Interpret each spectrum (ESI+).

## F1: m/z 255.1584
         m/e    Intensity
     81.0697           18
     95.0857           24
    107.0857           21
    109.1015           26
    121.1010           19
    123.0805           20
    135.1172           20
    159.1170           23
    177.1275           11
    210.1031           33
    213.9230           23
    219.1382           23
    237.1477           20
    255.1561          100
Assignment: Losses from the precursor: H2O to 237.1477, 2 H2O to 219.1382, C6H10O4 to 109.1015. Fragments with one fitting formula: 135.1172 C10H15+, 121.1010 C9H13+, 109.1015 C8H13+, 107.0857 C8H11+, 95.0857 C7H11+, 81.0697 C6H9+. Retention 517 s.

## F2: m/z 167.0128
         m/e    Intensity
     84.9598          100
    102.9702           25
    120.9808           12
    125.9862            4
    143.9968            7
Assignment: Likely inorganic or metal-containing ion. Retention 549 s.

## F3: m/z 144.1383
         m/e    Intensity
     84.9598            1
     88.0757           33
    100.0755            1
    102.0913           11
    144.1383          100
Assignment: Losses from the precursor: C3H6 to 102.0913, C4H8 to 88.0757. [M+H]+ of C8H17NO; best candidate, uncertain: Octanamide, CCCCCCCC(N)=O. Likely class: Fatty Acyls. Retention 548 s.
Candidates for C8H17NO [M+H]+, with the chance of each: Octanamide, CCCCCCCC(N)=O, p=0.66; other, p=0.34

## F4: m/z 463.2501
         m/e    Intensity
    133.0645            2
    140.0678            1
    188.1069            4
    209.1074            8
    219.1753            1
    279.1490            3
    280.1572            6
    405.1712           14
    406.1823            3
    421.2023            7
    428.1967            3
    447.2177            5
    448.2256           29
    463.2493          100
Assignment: Losses from the precursor: C3H6 to 421.2023. Formula candidates: C29H36ClN2O+ (score 0.42, explains 87%). Retention 521 s.

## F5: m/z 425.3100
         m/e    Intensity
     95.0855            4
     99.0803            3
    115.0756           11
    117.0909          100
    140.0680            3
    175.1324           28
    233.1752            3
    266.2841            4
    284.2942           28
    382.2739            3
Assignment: Fragment formulas: 175.1324 C9H19O3+, 117.0909 C6H13O2+, 115.0756 C6H11O2+. [M+H]+ of C21H44O8; best candidate, uncertain: PPG (7), CC(O)COC(C)COC(C)COC(C)COC(C)COC(C)COC(C)CO. Likely class: Organooxygen compounds. Retention 519 s.
Candidates for C21H44O8 [M+H]+, with the chance of each: PPG (7), CC(O)COC(C)COC(C)COC(C)COC(C)COC(C)COC(C)CO, p=0.67; CC(O)COCC(C)OCC(C)OCC(C)OCC(C)OCC(C)OCC(C)O, p=0.07; OCCCOCCCOCCCOCCCOCCCOCCCOCCCO, p=0.06; other, p=0.20

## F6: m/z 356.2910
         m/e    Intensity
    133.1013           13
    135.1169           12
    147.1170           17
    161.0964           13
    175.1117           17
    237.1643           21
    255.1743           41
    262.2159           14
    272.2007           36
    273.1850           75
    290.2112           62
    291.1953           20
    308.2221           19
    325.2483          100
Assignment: Losses from the precursor: CH5N to 325.2483. Fragments with one fitting formula: 147.1170 C11H15+, 135.1169 C10H15+, 133.1013 C10H13+. Retention 526 s.

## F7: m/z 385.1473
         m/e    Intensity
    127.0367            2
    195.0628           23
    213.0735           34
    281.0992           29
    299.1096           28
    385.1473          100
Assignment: Likely CC(O)CC(=O)OC(C)CC(=O)OC(C)CC(=O)OC(C)CC(=O)O (C16H26O9, [M+Na]+). Retention 506 s.
Candidates for C16H26O9 [M+Na]+, with the chance of each: CC(O)CC(=O)OC(C)CC(=O)OC(C)CC(=O)OC(C)CC(=O)O, p=0.78; other, p=0.22

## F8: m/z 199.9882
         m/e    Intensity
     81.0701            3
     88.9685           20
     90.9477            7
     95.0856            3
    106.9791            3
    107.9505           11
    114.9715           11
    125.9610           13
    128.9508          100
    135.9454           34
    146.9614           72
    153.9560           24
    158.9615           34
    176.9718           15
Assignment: Likely inorganic or metal-containing ion. Retention 508 s.

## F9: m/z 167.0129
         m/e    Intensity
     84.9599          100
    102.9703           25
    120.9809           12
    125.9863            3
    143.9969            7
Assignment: Likely inorganic or metal-containing ion. Retention 524 s.

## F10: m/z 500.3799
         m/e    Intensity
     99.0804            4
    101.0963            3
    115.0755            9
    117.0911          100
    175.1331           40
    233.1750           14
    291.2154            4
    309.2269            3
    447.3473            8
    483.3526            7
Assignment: Assigned ions: 175.1331 C9H19O3+, 117.0911 C6H13O2+. Likely PPG (8), CC(O)COC(C)COC(C)COC(C)COC(C)COC(C)COC(C)COC(C)CO (C24H50O9, [M+NH4]+). Likely class: Organooxygen compounds. Retention 541 s.
Candidates for C24H50O9 [M+NH4]+, with the chance of each: PPG (8), CC(O)COC(C)COC(C)COC(C)COC(C)COC(C)COC(C)COC(C)CO, p=0.77; OCCCOCCCOCCCOCCCOCCCOCCCOCCCOCCCO, p=0.05; CC(O)COC(C)COC(C)COC(C)COCC(C)OCC(C)OCC(C)OCC(C)O, p=0.04; other, p=0.14

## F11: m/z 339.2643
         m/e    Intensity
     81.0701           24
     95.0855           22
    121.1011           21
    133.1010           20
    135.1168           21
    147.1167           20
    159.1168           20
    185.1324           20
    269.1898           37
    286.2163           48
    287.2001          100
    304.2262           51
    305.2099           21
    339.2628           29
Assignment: Losses from the precursor: H2O + NH3 to 304.2262. Fragments with one fitting formula: 159.1168 C12H15+, 147.1167 C11H15+, 135.1168 C10H15+, 133.1010 C10H13+, 121.1011 C9H13+, 95.0855 C7H11+, 81.0701 C6H9+. Formula candidates: C19H35N2O3+ (score 0.34, explains 67%). Retention 548 s.

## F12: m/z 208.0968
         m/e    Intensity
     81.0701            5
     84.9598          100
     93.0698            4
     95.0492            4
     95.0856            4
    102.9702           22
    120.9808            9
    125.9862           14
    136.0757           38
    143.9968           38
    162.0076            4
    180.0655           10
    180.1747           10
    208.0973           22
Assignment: Losses from the precursor: C2H4 to 180.0655. Ion formula C11H14NO3+; adduct and structure open. This scan alone may not settle the call. Much of the strong signal is not assigned to this ion. Retention 548 s.

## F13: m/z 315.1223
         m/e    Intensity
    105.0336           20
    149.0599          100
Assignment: Likely Diethylene glycol dibenzoate, O=C(OCCOCCOC(=O)c1ccccc1)c1ccccc1 (C18H18O5, [M+H]+). Retention 505 s.
Candidates for C18H18O5 [M+H]+, with the chance of each: Diethylene glycol dibenzoate, O=C(OCCOCCOC(=O)c1ccccc1)c1ccccc1, p=0.78; other, p=0.22

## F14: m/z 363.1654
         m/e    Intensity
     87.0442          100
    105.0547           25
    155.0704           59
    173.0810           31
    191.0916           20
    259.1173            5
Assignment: [M+H]+ of C16H26O9; best candidate, uncertain: CC(O)CC(=O)OC(C)CC(=O)OC(C)CC(=O)OC(C)CC(=O)O. Likely class: Carboxylic acids and derivatives. Retention 506 s.
Candidates for C16H26O9 [M+H]+, with the chance of each: CC(O)CC(=O)OC(C)CC(=O)OC(C)CC(=O)OC(C)CC(=O)O, p=0.64; other, p=0.36

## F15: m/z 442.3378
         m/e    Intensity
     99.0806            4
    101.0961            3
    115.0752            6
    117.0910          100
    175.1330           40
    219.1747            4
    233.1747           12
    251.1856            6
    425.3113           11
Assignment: Losses from the precursor: NH3 to 425.3113. Likely PPG (7), CC(O)COC(C)COC(C)COC(C)COC(C)COC(C)COC(C)CO (C21H44O8, [M+NH4]+). Likely class: Organooxygen compounds. Retention 517 s.
Candidates for C21H44O8 [M+NH4]+, with the chance of each: PPG (7), CC(O)COC(C)COC(C)COC(C)COC(C)COC(C)COC(C)CO, p=0.76; CC(O)COCC(C)OCC(C)OCC(C)OCC(C)OCC(C)OCC(C)O, p=0.04; other, p=0.20

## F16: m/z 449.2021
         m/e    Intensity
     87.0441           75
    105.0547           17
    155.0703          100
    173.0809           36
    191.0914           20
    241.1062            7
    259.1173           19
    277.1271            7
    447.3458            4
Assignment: Main product ions: 191.0914 C8H15O5+, 173.0809 C8H13O4+, 155.0703 C8H11O3+, 87.0441 C4H7O2+. [M+H]+ of C20H32O11; best candidate, uncertain: CC(O)CC(=O)OC(C)CC(=O)OC(C)CC(=O)OC(C)CC(=O)OC(C)CC(=O)O. Likely class: Carboxylic acids and derivatives. Retention 538 s.
Candidates, with the chance of each: CC(O)CC(=O)OC(C)CC(=O)OC(C)CC(=O)OC(C)CC(=O)OC(C)CC(=O)O as [M+H]+, p=0.52; CC(O)CC(=O)OC(C)CC(=O)OCC(OC(=O)CC(C)OC(=O)CC(C)O)C(O)CO as [M+H-H2O]+, p=0.06; CC(O)CC(=O)OC(C)CC(=O)OCC(O)C(O)COC(=O)CC(C)OC(=O)CC(C)O as [M+H-H2O]+, p=0.05; CC(O)CC(=O)OC(C)CC(=O)OC(CO)C(CO)OC(=O)CC(C)OC(=O)CC(C)O as [M+H-H2O]+, p=0.05; CC(O)CC(=O)OCC(OC(=O)CC(C)O)C(COC(=O)CC(C)O)OC(=O)CC(C)O as [M+H-H2O]+, p=0.04; other, p=0.28

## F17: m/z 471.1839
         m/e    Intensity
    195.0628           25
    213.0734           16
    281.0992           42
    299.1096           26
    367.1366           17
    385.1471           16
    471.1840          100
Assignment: Likely CC(O)CC(=O)OC(C)CC(=O)OC(C)CC(=O)OC(C)CC(=O)OC(C)CC(=O)O (C20H32O11, [M+Na]+). Likely class: Carboxylic acids and derivatives. Retention 538 s.
Candidates for C20H32O11 [M+Na]+, with the chance of each: CC(O)CC(=O)OC(C)CC(=O)OC(C)CC(=O)OC(C)CC(=O)OC(C)CC(=O)O, p=0.78; other, p=0.22

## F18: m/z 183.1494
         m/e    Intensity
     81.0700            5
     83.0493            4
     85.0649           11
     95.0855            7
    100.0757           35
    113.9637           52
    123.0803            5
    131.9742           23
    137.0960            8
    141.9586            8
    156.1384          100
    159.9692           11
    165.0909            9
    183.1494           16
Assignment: Losses from the precursor: HCN to 156.1384. Peaks explained: 156.1384 C9H18NO+, 137.0960 C9H13O+, 100.0757 C5H10NO+, 95.0855 C7H11+, 85.0649 C5H9O+, 81.0700 C6H9+. C10H19N2O+; most likely C10H18N2O as [M+H]+. No structure assigned. Retention 514 s.

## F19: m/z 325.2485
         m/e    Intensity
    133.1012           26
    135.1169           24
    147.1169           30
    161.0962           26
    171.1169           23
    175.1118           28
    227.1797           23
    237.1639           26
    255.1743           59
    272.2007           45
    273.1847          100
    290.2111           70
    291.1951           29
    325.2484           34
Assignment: Losses from the precursor: H2O + NH3 to 290.2111. Best ion formula, uncertain: C18H33N2O3+. This ion alone may not settle the call. Retention 526 s.

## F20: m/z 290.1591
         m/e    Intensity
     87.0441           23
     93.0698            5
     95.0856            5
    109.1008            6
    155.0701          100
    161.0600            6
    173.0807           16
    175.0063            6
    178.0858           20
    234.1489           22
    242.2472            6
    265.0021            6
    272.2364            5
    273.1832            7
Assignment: Best ion formula, uncertain: C13H24NO6+. Retention 545 s.

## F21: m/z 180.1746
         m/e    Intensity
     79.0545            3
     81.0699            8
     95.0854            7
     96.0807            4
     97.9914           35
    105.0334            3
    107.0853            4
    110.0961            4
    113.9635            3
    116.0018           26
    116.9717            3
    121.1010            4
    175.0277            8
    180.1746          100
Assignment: Losses from the precursor: C3H9N to 121.1010. Ion formula C12H22N+; adduct and structure open. This scan alone may not settle the call. Retention 551 s.

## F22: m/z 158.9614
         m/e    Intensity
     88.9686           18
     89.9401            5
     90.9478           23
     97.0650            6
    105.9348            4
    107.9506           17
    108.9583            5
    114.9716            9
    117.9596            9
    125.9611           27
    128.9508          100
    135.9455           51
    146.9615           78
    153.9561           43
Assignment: Likely inorganic or metal-containing ion. Retention 532 s.

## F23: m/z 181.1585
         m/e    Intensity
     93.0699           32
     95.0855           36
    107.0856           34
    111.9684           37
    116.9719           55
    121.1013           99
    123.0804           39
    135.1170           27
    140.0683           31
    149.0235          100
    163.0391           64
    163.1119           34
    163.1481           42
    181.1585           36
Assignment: Losses from the precursor: H2O to 163.1481, C2H6O to 135.1170. Ion formula C12H21O+; adduct and structure open. Retention 530 s.

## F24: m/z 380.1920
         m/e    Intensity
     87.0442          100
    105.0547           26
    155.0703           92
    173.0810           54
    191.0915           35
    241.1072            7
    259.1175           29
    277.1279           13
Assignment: Likely CC(O)CC(=O)OC(C)CC(=O)OC(C)CC(=O)OC(C)CC(=O)O (C16H26O9, [M+NH4]+). Likely class: Carboxylic acids and derivatives. Retention 506 s.
Candidates for C16H26O9 [M+NH4]+, with the chance of each: CC(O)CC(=O)OC(C)CC(=O)OC(C)CC(=O)OC(C)CC(=O)O, p=0.71; other, p=0.29

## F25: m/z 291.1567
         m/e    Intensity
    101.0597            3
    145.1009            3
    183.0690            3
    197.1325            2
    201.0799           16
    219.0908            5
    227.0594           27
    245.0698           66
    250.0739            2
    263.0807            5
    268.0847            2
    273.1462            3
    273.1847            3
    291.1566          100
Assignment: Ion formula C15H24NaO4+; adduct and structure open. This scan alone may not settle the call. Retention 527 s.

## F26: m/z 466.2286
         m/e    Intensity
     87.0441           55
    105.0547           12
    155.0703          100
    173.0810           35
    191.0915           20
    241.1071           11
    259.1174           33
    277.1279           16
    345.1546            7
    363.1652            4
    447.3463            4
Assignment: Main product ions: 277.1279 C12H21O7+, 259.1174 C12H19O6+, 191.0915 C8H15O5+, 173.0810 C8H13O4+, 155.0703 C8H11O3+, 87.0441 C4H7O2+. Likely CC(O)CC(=O)OC(C)CC(=O)OC(C)CC(=O)OC(C)CC(=O)OC(C)CC(=O)O (C20H32O11, [M+NH4]+). Retention 538 s.
Candidates for C20H32O11 [M+NH4]+, with the chance of each: CC(O)CC(=O)OC(C)CC(=O)OC(C)CC(=O)OC(C)CC(=O)OC(C)CC(=O)O, p=0.74; other, p=0.26

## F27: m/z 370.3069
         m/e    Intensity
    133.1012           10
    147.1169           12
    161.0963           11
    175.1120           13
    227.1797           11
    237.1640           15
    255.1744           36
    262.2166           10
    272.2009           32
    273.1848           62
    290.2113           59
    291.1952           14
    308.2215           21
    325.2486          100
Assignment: Losses from the precursor: C2H7N to 325.2486. Fragments with one fitting formula: 147.1169 C11H15+, 133.1012 C10H13+. Retention 526 s.

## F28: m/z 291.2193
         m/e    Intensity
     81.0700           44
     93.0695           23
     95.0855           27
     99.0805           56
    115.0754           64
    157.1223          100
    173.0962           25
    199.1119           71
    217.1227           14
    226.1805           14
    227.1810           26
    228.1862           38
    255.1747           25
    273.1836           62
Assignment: Fragments with one fitting formula: 81.0700 C6H9+. Retention 549 s.

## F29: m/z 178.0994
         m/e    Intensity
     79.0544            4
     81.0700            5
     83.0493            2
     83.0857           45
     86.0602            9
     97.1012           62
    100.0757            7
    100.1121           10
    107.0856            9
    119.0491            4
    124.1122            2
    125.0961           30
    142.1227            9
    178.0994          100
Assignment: Losses from the precursor: HCl to 142.1227. [M+H]+ of C8H16ClNO; best candidate, uncertain: 8-chlorooctanamide, NC(=O)CCCCCCCCl. Likely class: Fatty Acyls. Retention 536 s.
Candidates for C8H16ClNO [M+H]+, with the chance of each: 8-chlorooctanamide, NC(=O)CCCCCCCCl, p=0.64; other, p=0.36
